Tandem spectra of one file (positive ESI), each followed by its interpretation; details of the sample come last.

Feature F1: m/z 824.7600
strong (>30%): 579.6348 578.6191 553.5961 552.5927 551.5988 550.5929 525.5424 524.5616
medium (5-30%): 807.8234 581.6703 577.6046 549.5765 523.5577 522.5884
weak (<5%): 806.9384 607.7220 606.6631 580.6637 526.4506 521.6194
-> Best ion formula, uncertain: C51H100NO6+. The selected precursor is its M+2 isotope peak. RT 4238 s.

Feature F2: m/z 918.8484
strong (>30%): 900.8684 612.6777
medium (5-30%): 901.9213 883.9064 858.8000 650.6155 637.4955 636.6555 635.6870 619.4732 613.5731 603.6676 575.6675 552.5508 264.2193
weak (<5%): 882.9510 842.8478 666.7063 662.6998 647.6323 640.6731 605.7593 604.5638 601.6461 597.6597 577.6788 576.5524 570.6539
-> Best ion formula, uncertain: C58H112NO6+. RT 4226 s.

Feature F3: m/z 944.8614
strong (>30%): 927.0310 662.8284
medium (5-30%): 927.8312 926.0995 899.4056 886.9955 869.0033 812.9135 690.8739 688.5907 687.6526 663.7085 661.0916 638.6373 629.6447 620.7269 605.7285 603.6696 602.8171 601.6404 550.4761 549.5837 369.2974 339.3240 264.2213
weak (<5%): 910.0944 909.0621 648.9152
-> Losses from the precursor: NH3 to 927.8312. Best ion formula, uncertain: C60H114NO6+. RT 4229 s.

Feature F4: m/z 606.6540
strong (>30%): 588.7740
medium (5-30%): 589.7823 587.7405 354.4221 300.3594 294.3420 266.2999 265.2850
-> Reads as inorganic or metal-containing ion. This scan alone may not settle the call. Estimated probability 0.78. RT 4214 s.

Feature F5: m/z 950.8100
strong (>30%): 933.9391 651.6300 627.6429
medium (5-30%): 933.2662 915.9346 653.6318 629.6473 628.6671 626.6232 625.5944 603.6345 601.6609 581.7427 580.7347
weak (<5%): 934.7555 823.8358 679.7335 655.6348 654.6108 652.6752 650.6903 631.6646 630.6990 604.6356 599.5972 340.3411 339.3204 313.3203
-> Best ion formula, uncertain: C61H108NO6+. This scan alone may not settle the call. Estimated probability 0.72. RT 4221 s.

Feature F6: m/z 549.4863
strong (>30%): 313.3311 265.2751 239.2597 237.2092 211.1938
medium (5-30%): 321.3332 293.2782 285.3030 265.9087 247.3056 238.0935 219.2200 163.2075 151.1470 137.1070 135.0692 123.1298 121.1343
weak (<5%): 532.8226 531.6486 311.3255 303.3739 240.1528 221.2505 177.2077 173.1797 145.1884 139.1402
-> Ion formula C35H65O4+; adduct and structure open. This scan alone may not settle the call. RT 4229 s.

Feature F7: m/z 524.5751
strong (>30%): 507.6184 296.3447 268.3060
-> Best ion formula, uncertain: C35H74NO+. RT 4239 s.

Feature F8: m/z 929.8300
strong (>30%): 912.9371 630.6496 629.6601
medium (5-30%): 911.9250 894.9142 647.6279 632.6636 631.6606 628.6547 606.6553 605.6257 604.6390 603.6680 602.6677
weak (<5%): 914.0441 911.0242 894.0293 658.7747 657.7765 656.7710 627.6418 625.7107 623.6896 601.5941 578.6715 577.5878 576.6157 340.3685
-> Best ion formula, uncertain: C58H109N2O6+. This ion alone may not settle the call. Estimated probability 0.89. RT 4244 s.

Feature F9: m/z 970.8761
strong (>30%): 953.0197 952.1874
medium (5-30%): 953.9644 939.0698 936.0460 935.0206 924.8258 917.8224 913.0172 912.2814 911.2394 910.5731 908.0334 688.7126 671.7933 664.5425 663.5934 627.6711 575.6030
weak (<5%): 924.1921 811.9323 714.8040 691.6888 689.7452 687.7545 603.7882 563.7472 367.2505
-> Best ion formula, uncertain: C62H116NO6+. Much of the strong signal is not assigned to this ion. RT 4245 s.

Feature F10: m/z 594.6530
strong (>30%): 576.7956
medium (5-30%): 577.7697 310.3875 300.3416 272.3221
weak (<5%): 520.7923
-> Best ion formula, uncertain: C40H84NO+. RT 4248 s.

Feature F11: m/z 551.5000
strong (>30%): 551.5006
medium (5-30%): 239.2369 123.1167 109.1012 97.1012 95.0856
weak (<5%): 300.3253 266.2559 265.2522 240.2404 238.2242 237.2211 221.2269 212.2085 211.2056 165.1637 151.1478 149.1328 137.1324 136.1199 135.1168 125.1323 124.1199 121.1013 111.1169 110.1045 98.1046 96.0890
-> Low-mass fragments fit 137.1324 C10H17+, 135.1168 C10H15+, 123.1167 C9H15+, 121.1013 C9H13+, 111.1169 C8H15+, 109.1012 C8H13+, 97.1012 C7H13+, 95.0856 C7H11+. Ranked ion formulas (unconfirmed): C35H67O4+ (77% of fragment height). RT 4226 s.

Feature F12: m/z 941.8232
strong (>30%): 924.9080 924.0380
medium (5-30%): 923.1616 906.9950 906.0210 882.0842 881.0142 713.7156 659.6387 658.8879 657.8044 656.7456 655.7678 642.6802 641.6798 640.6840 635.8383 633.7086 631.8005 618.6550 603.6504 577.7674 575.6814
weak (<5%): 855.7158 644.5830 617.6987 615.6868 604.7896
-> Best ion formula, uncertain: C59H109N2O6+. This ion alone may not settle the call. Much of the strong signal is not assigned to this ion. RT 4232 s.

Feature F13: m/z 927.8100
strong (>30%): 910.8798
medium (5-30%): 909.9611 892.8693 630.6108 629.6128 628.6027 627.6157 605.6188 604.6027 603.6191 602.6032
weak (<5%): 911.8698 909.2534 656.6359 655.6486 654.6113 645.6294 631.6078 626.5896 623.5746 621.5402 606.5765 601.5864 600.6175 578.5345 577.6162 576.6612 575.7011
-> Best ion formula, uncertain: C58H107N2O6+. This ion alone may not settle the call. Much of the strong signal is not assigned to this ion. RT 4217 s.

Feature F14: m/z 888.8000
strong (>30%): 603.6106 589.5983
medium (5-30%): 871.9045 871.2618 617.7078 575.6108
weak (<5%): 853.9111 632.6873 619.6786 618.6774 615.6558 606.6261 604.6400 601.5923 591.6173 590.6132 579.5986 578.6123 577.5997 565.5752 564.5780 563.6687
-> Best ion formula, uncertain: C56H106NO6+. RT 4242 s.

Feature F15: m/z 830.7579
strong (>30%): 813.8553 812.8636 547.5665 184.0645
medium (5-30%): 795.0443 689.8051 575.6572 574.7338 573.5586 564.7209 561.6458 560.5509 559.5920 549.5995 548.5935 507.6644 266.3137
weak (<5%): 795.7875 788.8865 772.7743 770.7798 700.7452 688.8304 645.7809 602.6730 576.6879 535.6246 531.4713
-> Best ion formula, uncertain: C53H100NO5+. RT 4247 s.

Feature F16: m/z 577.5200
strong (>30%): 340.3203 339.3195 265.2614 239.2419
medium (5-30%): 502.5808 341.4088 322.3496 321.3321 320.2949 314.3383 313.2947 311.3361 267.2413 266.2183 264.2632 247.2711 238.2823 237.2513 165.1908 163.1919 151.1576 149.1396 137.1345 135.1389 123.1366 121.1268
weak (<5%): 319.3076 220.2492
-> Ion formula C37H69O4+; adduct and structure open. This scan alone may not settle the call. Much of the strong signal is not assigned to this ion. RT 4241 s.

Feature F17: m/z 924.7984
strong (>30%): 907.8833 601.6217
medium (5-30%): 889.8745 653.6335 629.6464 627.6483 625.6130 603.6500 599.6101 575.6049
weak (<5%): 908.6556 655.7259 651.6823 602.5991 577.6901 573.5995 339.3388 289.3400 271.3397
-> Best ion formula, uncertain: C59H106NO6+. This scan alone may not settle the call. RT 4220 s.

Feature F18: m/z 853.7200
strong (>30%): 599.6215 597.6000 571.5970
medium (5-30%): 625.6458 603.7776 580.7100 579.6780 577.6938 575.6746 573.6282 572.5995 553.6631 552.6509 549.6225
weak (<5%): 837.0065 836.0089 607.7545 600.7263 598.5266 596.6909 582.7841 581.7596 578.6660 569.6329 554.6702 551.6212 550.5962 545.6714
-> Ion formula C53H98NaO6+; adduct and structure open. This scan alone may not settle the call. RT 4233 s.

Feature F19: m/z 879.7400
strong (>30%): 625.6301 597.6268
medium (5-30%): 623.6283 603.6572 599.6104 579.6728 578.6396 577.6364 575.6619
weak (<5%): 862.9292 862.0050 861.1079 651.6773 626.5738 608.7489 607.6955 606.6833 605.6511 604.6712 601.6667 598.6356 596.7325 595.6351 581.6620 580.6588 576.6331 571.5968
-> Best ion formula, uncertain: C55H100NaO6+. RT 4233 s.

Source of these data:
Species: Homo sapiens
MS platform: LTQ Orbitrap Velos
Preparation in this study: MPLEx chloroform/methanol extraction of cells; lipid (organic) phase dried and analysed by reversed-phase LC-MS/MS on LTQ Orbitrap Velos, positive mode, HSS T3 column.
Treatment: icMERS-CoV infection
Time: 0 h
Extract: MPLEx chloroform/methanol, lipid phase
Method: lipidomics, positive mode, LC-MS/MS, LTQ Orbitrap Velos
Material: primary human airway epithelial cells
Dataset: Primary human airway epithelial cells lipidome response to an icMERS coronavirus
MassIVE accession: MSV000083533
